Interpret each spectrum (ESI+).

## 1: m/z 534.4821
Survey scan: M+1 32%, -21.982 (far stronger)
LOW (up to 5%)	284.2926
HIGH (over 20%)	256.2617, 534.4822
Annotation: Best ion formula, uncertain: C32H65NNaO3+. This ion alone may not settle the call. Retention 582 s. Energy setting: 27.
Assigned peaks: 256.2617 C16H34NO+ | 284.2926 C18H38NO+ | 534.4822 C32H65NNaO3+ precursor

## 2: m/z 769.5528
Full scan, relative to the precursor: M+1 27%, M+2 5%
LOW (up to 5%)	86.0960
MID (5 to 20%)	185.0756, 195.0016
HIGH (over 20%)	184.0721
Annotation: Likely formula C42H74NO8P ([M+NH4]+, ion C42H78N2O8P+). Likely class: Glycerophospholipids. Retention 609 s. Energy setting: 27.
Assigned peaks: 184.0721 C5H15NO4P+

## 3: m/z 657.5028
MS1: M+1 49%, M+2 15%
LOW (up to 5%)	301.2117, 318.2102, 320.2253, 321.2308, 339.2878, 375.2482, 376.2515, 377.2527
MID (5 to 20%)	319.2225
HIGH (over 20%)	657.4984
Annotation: Best ion formula, uncertain: C39H70NaO6+. Retention 612 s. Energy setting: 27.
Assigned peaks: 301.2117 C18H30NaO2+ | 657.4984 C39H70NaO6+ precursor

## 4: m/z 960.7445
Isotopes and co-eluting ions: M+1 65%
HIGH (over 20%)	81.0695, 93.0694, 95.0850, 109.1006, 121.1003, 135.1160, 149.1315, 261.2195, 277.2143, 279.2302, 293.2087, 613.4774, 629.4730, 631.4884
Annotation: Low-mass fragments fit 149.1315 C11H17+, 135.1160 C10H15+, 121.1003 C9H13+, 109.1006 C8H13+, 95.0850 C7H11+, 93.0694 C7H9+, 81.0695 C6H9+. No confident formula. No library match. Retention 617 s. Energy setting: 27.

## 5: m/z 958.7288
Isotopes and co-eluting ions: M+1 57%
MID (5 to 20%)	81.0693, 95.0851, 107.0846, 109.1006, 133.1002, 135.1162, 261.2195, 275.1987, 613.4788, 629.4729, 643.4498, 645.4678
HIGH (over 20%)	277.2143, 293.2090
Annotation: Low-mass fragments fit 135.1162 C10H15+, 109.1006 C8H13+, 95.0851 C7H11+, 81.0693 C6H9+. No confident formula. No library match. Retention 620 s. Energy setting: 27.

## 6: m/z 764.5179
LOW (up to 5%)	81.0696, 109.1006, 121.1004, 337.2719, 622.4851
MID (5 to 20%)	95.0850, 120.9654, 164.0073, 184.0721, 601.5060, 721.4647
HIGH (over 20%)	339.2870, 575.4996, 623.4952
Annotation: Best ion formula, uncertain: C41H74NNaO8P+. Likely class: Glycerophospholipids. What was isolated is the M+2 isotope of that ion. The spectrum may be mixed. Retention 625 s. Energy setting: 27.

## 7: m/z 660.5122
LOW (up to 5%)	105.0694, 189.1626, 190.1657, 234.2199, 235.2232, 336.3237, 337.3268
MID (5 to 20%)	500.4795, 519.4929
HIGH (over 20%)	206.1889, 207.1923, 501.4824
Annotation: Best ion formula, uncertain: C36H72N2O6P+. What was isolated is the M+1 isotope of that ion. Retention 630 s. Energy setting: 27.

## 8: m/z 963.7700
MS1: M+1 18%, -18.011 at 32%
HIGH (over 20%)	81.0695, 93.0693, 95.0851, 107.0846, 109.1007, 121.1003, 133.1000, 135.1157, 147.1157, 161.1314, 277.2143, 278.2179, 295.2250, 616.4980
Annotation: Low-mass fragments fit 161.1314 C12H17+, 121.1003 C9H13+, 109.1007 C8H13+, 95.0851 C7H11+, 93.0693 C7H9+, 81.0695 C6H9+. No confident formula. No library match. Retention 656 s. Energy setting: 27.

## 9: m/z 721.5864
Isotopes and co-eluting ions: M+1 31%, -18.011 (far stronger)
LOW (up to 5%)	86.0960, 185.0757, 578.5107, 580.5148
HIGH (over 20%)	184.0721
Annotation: Likely formula C39H81N2O7P ([M+H]+, ion C39H82N2O7P+). Retention 657 s. Energy setting: 27.
Assigned peaks: 184.0721 C5H15NO4P+

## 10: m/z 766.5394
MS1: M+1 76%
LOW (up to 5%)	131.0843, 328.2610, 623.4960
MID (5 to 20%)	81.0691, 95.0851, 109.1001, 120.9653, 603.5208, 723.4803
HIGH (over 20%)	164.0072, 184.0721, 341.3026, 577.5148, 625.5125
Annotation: Composition C43H77NO8P+; not identified further. Retention 670 s. Energy setting: 27.

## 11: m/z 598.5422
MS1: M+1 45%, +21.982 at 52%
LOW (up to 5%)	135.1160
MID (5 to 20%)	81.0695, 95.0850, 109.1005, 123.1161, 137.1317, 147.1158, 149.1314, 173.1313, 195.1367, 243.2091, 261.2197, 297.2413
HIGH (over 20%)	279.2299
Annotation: Ranked ion formulas (unconfirmed): C36H72NO5+, score 0.76. Top candidate: [M+NH4]+ of C36H68O5. Under C36H72NO5+: fragments: 297.2413 C18H33O3+, 279.2299 C18H31O2+, 261.2197 C18H29O+, 243.2091 C18H27+, 195.1367 C12H19O2+, 173.1313 C13H17+, 149.1314 C11H17+, 147.1158 C11H15+, 137.1317 C10H17+, 135.1160 C10H15+, 123.1161 C9H15+, 109.1005 C8H13+, 95.0850 C7H11+, 81.0695 C6H9+. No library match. Retention 679 s. Energy setting: 27.

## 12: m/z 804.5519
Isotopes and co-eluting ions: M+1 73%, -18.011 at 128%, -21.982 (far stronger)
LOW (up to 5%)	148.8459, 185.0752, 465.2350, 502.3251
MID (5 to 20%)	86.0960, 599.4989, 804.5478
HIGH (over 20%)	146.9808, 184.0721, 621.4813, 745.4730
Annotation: Likely formula C44H80NO8P ([M+Na]+, ion C44H80NNaO8P+). Likely class: Glycerophospholipids. This scan alone may not settle the call. Retention 682 s. Energy setting: 27.
Assigned peaks: 86.0960 C5H12N+ | 146.9808 C2H5NaO4P+ | 745.4730 C41H71NaO8P+ | 804.5478 C44H80NNaO8P+ precursor

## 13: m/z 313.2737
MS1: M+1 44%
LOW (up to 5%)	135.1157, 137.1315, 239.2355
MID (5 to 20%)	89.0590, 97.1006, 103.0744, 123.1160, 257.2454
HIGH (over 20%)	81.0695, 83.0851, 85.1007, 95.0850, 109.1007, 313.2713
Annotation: A weak lead: MG 16:0, C19H38O4, [M+H-H2O]+. Retention 729 s. Energy setting: 27.
Assigned peaks: 81.0695 C6H9+ | 83.0851 C6H11+ | 85.1007 C6H13+ | 95.0850 C7H11+ | 97.1006 C7H13+ | 103.0744 C5H11O2+ | 109.1007 C8H13+ | 123.1160 C9H15+ | 135.1157 C10H15+ | 137.1315 C10H17+ | 239.2355 C16H31O+ | 257.2454 C16H33O2+ | 313.2713 C19H37O3+ precursor

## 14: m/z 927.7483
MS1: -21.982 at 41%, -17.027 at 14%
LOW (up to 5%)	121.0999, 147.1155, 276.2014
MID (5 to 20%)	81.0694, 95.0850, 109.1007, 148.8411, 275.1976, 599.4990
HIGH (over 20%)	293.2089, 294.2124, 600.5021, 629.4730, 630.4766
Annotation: Best ion formula, uncertain: C57H100NO8+. Retention 760 s. Energy setting: 27.

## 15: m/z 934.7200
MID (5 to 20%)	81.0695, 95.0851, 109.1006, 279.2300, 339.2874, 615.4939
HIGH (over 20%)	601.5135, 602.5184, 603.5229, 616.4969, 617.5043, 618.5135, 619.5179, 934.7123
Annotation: Best ion formula, uncertain: C57H98NaO8+. The spectrum may be mixed. Retention 783 s. Energy setting: 27.

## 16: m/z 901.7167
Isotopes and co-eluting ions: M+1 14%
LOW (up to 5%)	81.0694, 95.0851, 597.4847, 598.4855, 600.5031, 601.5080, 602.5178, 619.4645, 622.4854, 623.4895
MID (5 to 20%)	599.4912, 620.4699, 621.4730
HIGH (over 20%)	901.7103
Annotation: Low-mass fragments fit 95.0851 C7H11+, 81.0694 C6H9+. No confident formula. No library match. Retention 850 s. Energy setting: 27.

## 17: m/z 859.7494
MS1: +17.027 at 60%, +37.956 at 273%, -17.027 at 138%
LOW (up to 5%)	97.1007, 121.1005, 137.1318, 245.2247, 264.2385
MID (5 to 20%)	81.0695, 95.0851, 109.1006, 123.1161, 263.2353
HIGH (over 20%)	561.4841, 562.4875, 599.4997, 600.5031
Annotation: Best ion formula, uncertain: C54H100NO6+. Retention 863 s. Energy setting: 27.

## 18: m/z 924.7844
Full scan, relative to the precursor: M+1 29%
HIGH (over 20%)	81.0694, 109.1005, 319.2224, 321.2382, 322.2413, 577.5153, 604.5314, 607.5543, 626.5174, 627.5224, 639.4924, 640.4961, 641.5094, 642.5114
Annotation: Best ion formula, uncertain: C59H104NO6+. What was isolated is the M+2 isotope of that ion. Retention 865 s. Energy setting: 27.

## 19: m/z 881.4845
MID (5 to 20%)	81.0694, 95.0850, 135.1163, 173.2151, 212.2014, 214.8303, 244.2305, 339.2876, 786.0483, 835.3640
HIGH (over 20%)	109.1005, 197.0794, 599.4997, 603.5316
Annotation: Low-mass fragments fit 135.1163 C10H15+, 109.1005 C8H13+, 95.0850 C7H11+, 81.0694 C6H9+. No confident formula. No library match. The spectrum may be mixed. Retention 881 s. Energy setting: 27.

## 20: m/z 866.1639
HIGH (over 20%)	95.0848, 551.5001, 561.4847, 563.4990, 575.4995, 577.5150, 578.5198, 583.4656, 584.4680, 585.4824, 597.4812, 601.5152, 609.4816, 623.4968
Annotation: Low-mass fragments fit 95.0848 C7H11+. No confident formula. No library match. Retention 885 s. Energy setting: 27.

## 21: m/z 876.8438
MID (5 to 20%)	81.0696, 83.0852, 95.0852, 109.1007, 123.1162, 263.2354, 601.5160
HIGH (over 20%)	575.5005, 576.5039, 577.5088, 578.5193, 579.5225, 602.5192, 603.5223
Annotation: Low-mass fragments fit 123.1162 C9H15+, 109.1007 C8H13+, 95.0852 C7H11+, 83.0852 C6H11+, 81.0696 C6H9+. No confident formula. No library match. Retention 895 s. Energy setting: 27.

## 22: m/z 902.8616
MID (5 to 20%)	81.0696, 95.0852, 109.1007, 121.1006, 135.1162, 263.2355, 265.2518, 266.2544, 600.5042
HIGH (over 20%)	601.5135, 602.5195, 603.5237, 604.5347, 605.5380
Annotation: Low-mass fragments fit 135.1162 C10H15+, 121.1006 C9H13+, 109.1007 C8H13+, 95.0852 C7H11+, 81.0696 C6H9+. No confident formula. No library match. Retention 897 s. Energy setting: 27.

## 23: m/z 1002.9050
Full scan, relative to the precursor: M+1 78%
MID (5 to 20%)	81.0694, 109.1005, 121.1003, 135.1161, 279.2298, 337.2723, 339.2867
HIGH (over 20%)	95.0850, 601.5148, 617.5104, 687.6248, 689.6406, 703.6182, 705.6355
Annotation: Low-mass fragments fit 135.1161 C10H15+, 121.1003 C9H13+, 109.1005 C8H13+, 95.0850 C7H11+, 81.0694 C6H9+. No confident formula. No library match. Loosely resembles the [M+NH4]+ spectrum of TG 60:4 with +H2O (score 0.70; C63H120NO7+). Retention 913 s. Energy setting: 27.

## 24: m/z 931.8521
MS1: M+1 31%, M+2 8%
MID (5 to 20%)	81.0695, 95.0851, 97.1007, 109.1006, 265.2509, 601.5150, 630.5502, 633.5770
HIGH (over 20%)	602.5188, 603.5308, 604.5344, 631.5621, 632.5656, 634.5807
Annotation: Best ion formula, uncertain: C58H111N2O6+. This ion alone may not settle the call. Retention 922 s. Energy setting: 27.
Assigned peaks: 81.0695 C6H9+ | 95.0851 C7H11+ | 97.1007 C7H13+ | 109.1006 C8H13+ | 265.2509 C18H33O+

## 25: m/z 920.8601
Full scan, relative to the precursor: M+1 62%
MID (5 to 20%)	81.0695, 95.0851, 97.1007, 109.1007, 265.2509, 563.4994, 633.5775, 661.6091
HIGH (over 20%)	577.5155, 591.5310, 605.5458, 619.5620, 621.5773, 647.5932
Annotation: Best ion formula, uncertain: C58H112NO6+. Retention 947 s. Energy setting: 27.

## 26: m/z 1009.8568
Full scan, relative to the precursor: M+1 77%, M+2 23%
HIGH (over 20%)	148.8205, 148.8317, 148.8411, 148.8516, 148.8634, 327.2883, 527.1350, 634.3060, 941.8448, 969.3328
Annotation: Best ion formula, uncertain: C63H118KO6+. This ion alone may not settle the call. Much of the strong signal is not assigned to this ion. Retention 983 s. Energy setting: 27.

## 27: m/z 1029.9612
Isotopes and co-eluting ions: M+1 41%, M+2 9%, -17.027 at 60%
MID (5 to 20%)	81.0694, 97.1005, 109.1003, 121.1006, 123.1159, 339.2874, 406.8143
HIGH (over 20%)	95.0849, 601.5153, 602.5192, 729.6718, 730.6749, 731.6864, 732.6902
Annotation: Best ion formula, uncertain: C66H126NO6+. Retention 990 s. Energy setting: 27.

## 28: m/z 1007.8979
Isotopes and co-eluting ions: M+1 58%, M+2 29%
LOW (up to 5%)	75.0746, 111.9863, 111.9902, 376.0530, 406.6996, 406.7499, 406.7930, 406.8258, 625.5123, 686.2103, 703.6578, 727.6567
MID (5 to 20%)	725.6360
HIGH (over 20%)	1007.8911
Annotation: Composition C64H120NaO6+; not identified further. This ion alone may not settle the call. Retention 990 s. Energy setting: 27.

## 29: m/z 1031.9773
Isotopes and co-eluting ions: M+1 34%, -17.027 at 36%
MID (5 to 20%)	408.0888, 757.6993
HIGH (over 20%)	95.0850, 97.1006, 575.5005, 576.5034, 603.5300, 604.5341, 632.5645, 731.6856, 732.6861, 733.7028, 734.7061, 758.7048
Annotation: Best ion formula, uncertain: C66H128NO6+. What was isolated is the M+1 isotope of that ion. Retention 1015 s. Energy setting: 27.

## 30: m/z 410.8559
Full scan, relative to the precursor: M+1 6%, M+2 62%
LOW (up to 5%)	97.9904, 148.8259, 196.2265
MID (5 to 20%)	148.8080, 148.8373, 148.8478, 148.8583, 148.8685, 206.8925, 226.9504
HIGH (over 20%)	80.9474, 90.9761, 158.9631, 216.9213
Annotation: Likely inorganic or metal-containing ion. Retention 1045 s. Energy setting: 27.

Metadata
Organism or sample type: Helicoverpa armigera
Acquired on: Thermo Fusion Tribrid Orbitrap
Run details: treatment: artificial diet (control); medium: artificial diet; material: whole larvae; method: positive mode; time: early response (0.5-6 h); chromatography: Reversed phase; ACQUITY UPLC HSS T3 (100 x 2.1mm,1.8um)
Project: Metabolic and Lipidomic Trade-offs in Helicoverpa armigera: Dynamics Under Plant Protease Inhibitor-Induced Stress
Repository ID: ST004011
